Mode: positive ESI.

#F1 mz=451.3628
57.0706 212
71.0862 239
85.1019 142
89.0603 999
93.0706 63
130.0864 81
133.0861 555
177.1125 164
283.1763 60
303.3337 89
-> [M+H]+ of C24H50O7; a weak lead is Hexaethylene glycol monododecyl ether, CCCCCCCCCCCCOCCOCCOCCOCCOCCOCCO or something close to it. Likely class: Organooxygen compounds. Retention time: 769 s.
Candidates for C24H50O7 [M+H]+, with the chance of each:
Hexaethylene glycol monododecyl ether, CCCCCCCCCCCCOCCOCCOCCOCCOCCOCCO, p=0.52
something else, p=0.48
Assigned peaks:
283.1763: C12H27O7+ loss of C12H24
93.0706: C7H9+
85.1019: C6H13+
71.0862: C5H11+
57.0706: C4H9+

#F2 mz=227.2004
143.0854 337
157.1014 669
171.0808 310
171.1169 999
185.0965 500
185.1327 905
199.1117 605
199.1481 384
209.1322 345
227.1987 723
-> Tentative composition C14H27O2+. This ion alone may not settle the call. Retention time: 770 s.

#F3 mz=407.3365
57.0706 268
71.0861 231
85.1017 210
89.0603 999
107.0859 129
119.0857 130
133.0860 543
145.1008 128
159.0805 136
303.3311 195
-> Likely Laureth-5, CCCCCCCCCCCCOCCOCCOCCOCCOCCO or a close isomer (C22H46O6, [M+H]+). Likely class: Organooxygen compounds. Retention time: 770 s.
Candidates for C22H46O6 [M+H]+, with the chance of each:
Laureth-5, CCCCCCCCCCCCOCCOCCOCCOCCOCCO, p=0.50
CCCCCCC(C)CCCCOCCOCCOCCOCCOCCO, p=0.05
CCCCCCCCC(C)CCOCCOCCOCCOCCOCCO, p=0.04
CCCCCCCC(C)CCCOCCOCCOCCOCCOCCO, p=0.03
something else, p=0.38
Assigned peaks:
145.1008: C11H13+
119.0857: C9H11+
107.0859: C8H11+
85.1017: C6H13+
71.0861: C5H11+
57.0706: C4H9+

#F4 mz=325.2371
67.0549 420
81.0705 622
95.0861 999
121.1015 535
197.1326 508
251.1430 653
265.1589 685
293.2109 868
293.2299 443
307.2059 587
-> Tentative composition C19H33O4+. Retention time: 771 s.
Assigned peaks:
293.2109: C18H29O3+ loss of CH4O
121.1015: C9H13+
95.0861: C7H11+
81.0705: C6H9+
67.0549: C5H7+

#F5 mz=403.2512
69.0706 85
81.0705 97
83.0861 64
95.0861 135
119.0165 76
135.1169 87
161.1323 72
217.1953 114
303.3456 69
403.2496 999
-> Fragments with one fitting formula: 135.1169 C10H15+, 95.0861 C7H11+, 83.0861 C6H11+, 81.0705 C6H9+. Ranked ion formulas (unconfirmed): C21H39O5S+, score 0.21. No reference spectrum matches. Retention time: 772 s.

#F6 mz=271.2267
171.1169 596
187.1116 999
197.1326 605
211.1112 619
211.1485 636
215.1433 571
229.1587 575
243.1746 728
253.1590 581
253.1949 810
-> Tentative composition C16H31O3+. This spectrum alone may not be enough to confirm it. Retention time: 776 s.

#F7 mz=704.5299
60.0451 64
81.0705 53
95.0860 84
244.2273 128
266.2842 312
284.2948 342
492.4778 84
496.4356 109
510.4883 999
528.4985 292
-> [M+H]+ of C38H73NO10; a weak lead is Alpha-Galactouronosylceramide II, CCCCCCCCCCCCCCCC(O)C(COC1OC(C(=O)O)C(O)C(O)C1O)NC(=O)C(O)CCCCCCCCCCCC or something close to it. Retention time: 777 s.
Candidates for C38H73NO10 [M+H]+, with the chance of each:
Alpha-Galactouronosylceramide II, CCCCCCCCCCCCCCCC(O)C(COC1OC(C(=O)O)C(O)C(O)C1O)NC(=O)C(O)CCCCCCCCCCCC, p=0.69
something else, p=0.31
Assigned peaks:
528.4985: C32H66NO4+ loss of C6H8O6
510.4883: C32H64NO3+ loss of C6H10O7
492.4778: C32H62NO2+
284.2948: C18H38NO+
266.2842: C18H36N+
244.2273: C14H30NO2+
95.0860: C7H11+
81.0705: C6H9+
60.0451: C2H6NO+

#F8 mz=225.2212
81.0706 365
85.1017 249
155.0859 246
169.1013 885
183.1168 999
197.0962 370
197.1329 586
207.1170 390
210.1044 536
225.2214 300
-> The ion is C15H29O+. This ion alone may not settle the call. Retention time: 777 s.

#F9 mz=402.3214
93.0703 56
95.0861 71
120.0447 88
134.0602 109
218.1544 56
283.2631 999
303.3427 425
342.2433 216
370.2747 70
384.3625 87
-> Tentative composition C22H44NO5+. This scan alone may not settle the call. Retention time: 778 s.
Assigned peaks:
283.2631: C18H35O2+ loss of C4H9NO3
218.1544: C14H20NO+ loss of C8H24O4
134.0602: C8H8NO+
120.0447: C7H6NO+
95.0861: C7H11+
93.0703: C7H9+

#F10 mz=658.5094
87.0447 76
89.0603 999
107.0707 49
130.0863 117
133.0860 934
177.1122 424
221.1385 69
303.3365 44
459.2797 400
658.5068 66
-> Ion C33H72NO11+, likely [M+NH4]+ of C33H68O11; structure open. Likely class: Organooxygen compounds. Retention time: 778 s.
Candidates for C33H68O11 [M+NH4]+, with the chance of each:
C13-Alcohol-10-ethoxylate, CCCCCCCCCCCCCOCCOCCOCCOCCOCCOCCOCCOCCOCCOCCO, p=0.23
CCCCCCCCCCCC(C)OCCOCCOCCOCCOCCOCCOCCOCCOCCOCCO, p=0.20
CC(C)CCCCCCCCCCOCCOCCOCCOCCOCCOCCOCCOCCOCCOCCO, p=0.05
something else, p=0.52
Assigned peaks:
658.5068: C33H72NO11+ precursor
221.1385: C10H21O5+
177.1122: C8H17O4+
133.0860: C6H13O3+
107.0707: C4H11O3+
89.0603: C4H9O2+
87.0447: C4H7O2+

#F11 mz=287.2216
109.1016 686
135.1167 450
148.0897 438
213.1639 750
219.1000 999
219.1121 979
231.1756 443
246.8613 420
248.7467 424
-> Tentative composition C16H31O4+. This scan alone may not settle the call. Retention time: 787 s.

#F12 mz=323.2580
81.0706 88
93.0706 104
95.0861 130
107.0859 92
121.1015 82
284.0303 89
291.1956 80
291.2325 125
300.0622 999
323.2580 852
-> The ion is C20H35O3+. Retention time: 789 s.

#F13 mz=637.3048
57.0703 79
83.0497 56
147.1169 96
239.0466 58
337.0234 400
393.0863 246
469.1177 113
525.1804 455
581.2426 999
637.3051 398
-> [M+H]+ of C33H50O8P2; best candidate, uncertain: CC(C)(C)c1ccc(OP2(=O)OCC3(CO2)COP(=O)(Oc2ccc(C(C)(C)C)cc2C(C)(C)C)OC3)c(C(C)(C)C)c1. Likely class: Organic phosphoric acids and derivatives. Retention time: 792 s.
Candidates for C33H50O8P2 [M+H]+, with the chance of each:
CC(C)(C)c1ccc(OP2(=O)OCC3(CO2)COP(=O)(Oc2ccc(C(C)(C)C)cc2C(C)(C)C)OC3)c(C(C)(C)C)c1, p=0.65
something else, p=0.35
Assigned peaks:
637.3051: C33H51O8P2+ precursor
581.2426: C29H43O8P2+ loss of C4H8
525.1804: C25H35O8P2+ loss of C8H16
469.1177: C21H27O8P2+ loss of C12H24
393.0863: C15H23O8P2+
239.0466: C11H12O4P+
147.1169: C11H15+
83.0497: C5H7O+
57.0703: C4H9+

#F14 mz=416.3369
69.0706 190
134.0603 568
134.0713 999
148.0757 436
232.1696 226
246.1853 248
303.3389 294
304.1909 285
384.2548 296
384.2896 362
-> Fragments with one fitting formula: 148.0757 C9H10NO+, 134.0713 C7H8N3+. No confident formula. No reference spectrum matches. Retention time: 792 s.

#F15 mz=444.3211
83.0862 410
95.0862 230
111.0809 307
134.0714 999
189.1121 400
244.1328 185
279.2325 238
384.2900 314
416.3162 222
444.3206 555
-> Fragments with one fitting formula: 134.0714 C7H8N3+, 111.0809 C7H11O+, 95.0862 C7H11+, 83.0862 C6H11+. No confident formula. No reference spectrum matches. Retention time: 797 s.

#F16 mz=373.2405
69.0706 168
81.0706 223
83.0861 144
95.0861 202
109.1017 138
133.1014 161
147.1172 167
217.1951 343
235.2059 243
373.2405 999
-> Fragments with one fitting formula: 147.1172 C11H15+, 133.1014 C10H13+, 109.1017 C8H13+, 95.0861 C7H11+, 83.0861 C6H11+. No confident formula. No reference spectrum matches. Retention time: 800 s.

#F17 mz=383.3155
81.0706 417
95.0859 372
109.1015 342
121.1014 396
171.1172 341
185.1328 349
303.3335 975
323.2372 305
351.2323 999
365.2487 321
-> Tentative composition C23H43O4+. Retention time: 802 s.

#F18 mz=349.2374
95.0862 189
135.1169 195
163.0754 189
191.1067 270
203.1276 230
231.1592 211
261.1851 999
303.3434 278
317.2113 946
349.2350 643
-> Mass differences fit CH4O to 317.2113. Ranked ion formulas (unconfirmed): C21H33O4+, score 0.77. Top candidate: [M+H]+ of C21H32O4. If C21H33O4+: assigned ions: 317.2113 C20H29O3+, 261.1851 C17H25O2+, 231.1592 C12H23O4+, 203.1276 C10H19O4+, 191.1067 C12H15O2+, 163.0754 C10H11O2+, 135.1169 C10H15+, 95.0862 C7H11+. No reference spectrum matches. Retention time: 804 s.

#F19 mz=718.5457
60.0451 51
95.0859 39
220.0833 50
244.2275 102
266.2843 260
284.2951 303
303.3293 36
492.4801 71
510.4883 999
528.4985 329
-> Ion C39H76NO10+, likely [M+H]+ of C39H75NO10; structure open. Likely class: Sphingolipids. Retention time: 805 s.
Candidates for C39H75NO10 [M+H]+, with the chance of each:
CCCCCCCCCCCCCCCC(O)C(COC1OC(C(=O)OC)C(O)C(O)C1O)NC(=O)C(O)CCCCCCCCCCCC, p=0.16
something else, p=0.84
Assigned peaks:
528.4985: C32H66NO4+ loss of C7H10O6
510.4883: C32H64NO3+
492.4801: C32H62NO2+
284.2951: C18H38NO+
266.2843: C18H36N+
244.2275: C14H30NO2+
60.0451: C2H6NO+

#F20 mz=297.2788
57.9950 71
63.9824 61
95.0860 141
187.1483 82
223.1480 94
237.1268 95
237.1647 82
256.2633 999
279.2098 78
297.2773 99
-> Tentative composition C19H37O2+. Retention time: 806 s.

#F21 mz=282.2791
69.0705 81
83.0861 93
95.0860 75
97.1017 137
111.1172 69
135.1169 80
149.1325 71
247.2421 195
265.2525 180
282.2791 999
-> A weak lead: FA 18:1 amide, C18H35NO, [M+H]+. Retention time: 806 s.
Assigned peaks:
282.2791: C18H36NO+ precursor
265.2525: C18H33O+ loss of NH3
247.2421: C18H31+ loss of H2O + NH3
149.1325: C11H17+ loss of C7H19NO
135.1169: C10H15+ loss of C8H21NO
111.1172: C8H15+ loss of C10H21NO
97.1017: C7H13+ loss of C11H23NO
95.0860: C7H11+ loss of C11H25NO
83.0861: C6H11+ loss of C12H25NO
69.0705: C5H9+

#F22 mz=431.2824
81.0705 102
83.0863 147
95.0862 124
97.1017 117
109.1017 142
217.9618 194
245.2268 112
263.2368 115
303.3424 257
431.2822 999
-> Fragments with one fitting formula: 109.1017 C8H13+, 97.1017 C7H13+, 95.0862 C7H11+, 81.0705 C6H9+. No confident formula. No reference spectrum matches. Retention time: 807 s.

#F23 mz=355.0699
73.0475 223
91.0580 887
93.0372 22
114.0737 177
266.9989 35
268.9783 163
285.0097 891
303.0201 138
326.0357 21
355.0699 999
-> Likely siloxane background ion. Retention time: 808 s.

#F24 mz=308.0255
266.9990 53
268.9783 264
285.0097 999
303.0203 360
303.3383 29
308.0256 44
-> Likely siloxane background ion. Retention time: 811 s.

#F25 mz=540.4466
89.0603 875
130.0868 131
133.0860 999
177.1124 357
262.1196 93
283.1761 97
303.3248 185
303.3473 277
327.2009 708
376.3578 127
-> [M+NH4]+ of C28H58O8; a weak lead is CCCCCCCCCCCCCCOCCOCCOCCOCCOCCOCCOCCO or something close to it. Likely class: Organooxygen compounds. Retention time: 812 s.
Candidates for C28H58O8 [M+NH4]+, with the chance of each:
CCCCCCCCCCCCCCOCCOCCOCCOCCOCCOCCOCCO, p=0.57
something else, p=0.43
Assigned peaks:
376.3578: C25H46NO+ loss of C3H16O7
283.1761: C12H27O7+

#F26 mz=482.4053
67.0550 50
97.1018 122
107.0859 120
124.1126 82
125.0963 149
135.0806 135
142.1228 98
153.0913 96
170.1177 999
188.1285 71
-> Tentative composition C25H56NO7+. This spectrum alone may not be enough to confirm it. Retention time: 815 s.
Assigned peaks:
188.1285: C9H18NO3+
170.1177: C9H16NO2+
153.0913: C9H13O2+
135.0806: C9H11O+
125.0963: C8H13O+
107.0859: C8H11+
97.1018: C7H13+
67.0550: C5H7+

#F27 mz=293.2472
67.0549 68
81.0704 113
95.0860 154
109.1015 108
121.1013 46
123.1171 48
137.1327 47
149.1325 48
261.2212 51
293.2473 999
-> A weak lead: FA 18:3 methyl ester, C19H32O2, [M+H]+. Retention time: 819 s.
Assigned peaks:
293.2473: C19H33O2+ precursor
261.2212: C18H29O+ loss of CH4O
149.1325: C11H17+ loss of C8H16O2
137.1327: C10H17+ loss of C9H16O2
123.1171: C9H15+ loss of C10H18O2
121.1013: C9H13+ loss of C10H20O2
109.1015: C8H13+ loss of C11H20O2
95.0860: C7H11+ loss of C12H22O2
81.0704: C6H9+
67.0549: C5H7+

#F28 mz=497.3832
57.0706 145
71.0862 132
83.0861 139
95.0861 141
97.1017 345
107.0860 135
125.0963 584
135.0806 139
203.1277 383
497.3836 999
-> Tentative composition C29H53O6+. Retention time: 819 s.
Assigned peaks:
497.3836: C29H53O6+ precursor
203.1277: C10H19O4+
135.0806: C9H11O+
125.0963: C8H13O+
107.0860: C8H11+
97.1017: C7H13+
95.0861: C7H11+
83.0861: C6H11+
71.0862: C5H11+
57.0706: C4H9+

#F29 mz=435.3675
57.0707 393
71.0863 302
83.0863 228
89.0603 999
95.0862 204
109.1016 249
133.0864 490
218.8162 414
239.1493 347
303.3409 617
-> Ion C24H51O6+, likely [M+H]+ of C24H50O6; structure open. This scan alone may not settle the call. Retention time: 820 s.
Candidates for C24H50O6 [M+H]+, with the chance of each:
CCCCCCCCCCCCCCOCCOCCOCCOCCOCCO, p=0.33
CCCCCCCCCCOCCOCCOCCOCCOCCOCCCC, p=0.05
something else, p=0.62
Assigned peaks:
239.1493: C10H23O6+ loss of C14H28
109.1016: C8H13+
95.0862: C7H11+
83.0863: C6H11+
71.0863: C5H11+
57.0707: C4H9+

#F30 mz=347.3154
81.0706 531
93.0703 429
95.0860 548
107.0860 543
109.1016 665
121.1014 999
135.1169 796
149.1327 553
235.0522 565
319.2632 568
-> Tentative composition C20H43O4+. This spectrum alone may not be enough to confirm it. Retention time: 821 s.
Assigned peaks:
149.1327: C11H17+ loss of C9H26O4
135.1169: C10H15+
121.1014: C9H13+
109.1016: C8H13+
107.0860: C8H11+
95.0860: C7H11+
93.0703: C7H9+
81.0706: C6H9+

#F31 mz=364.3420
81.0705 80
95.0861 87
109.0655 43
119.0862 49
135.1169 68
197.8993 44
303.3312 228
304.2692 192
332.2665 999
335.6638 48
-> Fragments with one fitting formula: 135.1169 C10H15+, 95.0861 C7H11+, 81.0705 C6H9+. No confident formula. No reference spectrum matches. Retention time: 821 s.

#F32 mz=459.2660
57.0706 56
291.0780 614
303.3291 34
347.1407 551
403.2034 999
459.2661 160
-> Tentative composition C27H40O4P+. Retention time: 828 s.
Assigned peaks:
459.2661: C27H40O4P+ precursor
403.2034: C23H32O4P+ loss of C4H8
347.1407: C19H24O4P+ loss of C8H16
291.0780: C15H16O4P+ loss of C12H24
57.0706: C4H9+

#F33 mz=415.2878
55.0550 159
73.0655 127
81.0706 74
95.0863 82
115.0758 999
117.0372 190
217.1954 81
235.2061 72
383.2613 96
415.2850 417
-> Tentative composition C23H43O4S+. Retention time: 831 s.
Assigned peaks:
415.2850: C23H43O4S+ precursor
235.2061: C16H27O+ loss of C7H16O3S
217.1954: C16H25+ loss of C7H18O4S
117.0372: C5H9OS+
115.0758: C6H11O2+
95.0863: C7H11+
81.0706: C6H9+
73.0655: C4H9O+
55.0550: C4H7+

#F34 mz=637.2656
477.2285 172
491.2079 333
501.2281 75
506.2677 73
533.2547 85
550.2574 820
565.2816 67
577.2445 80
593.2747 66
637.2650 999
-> Tentative composition C36H37N4O7+. This spectrum alone may not be enough to confirm it. Retention time: 836 s.

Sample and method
Listed for the study as a whole: Synechococcus, environmental samples
Instrument: Orbitrap QExactive HF
Preparation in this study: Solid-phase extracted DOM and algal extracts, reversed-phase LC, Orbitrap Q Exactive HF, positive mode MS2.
Material: mixture of algal extract and marine DOM
Study: DOM Interlab-LCMS 2021 - lab15
MassIVE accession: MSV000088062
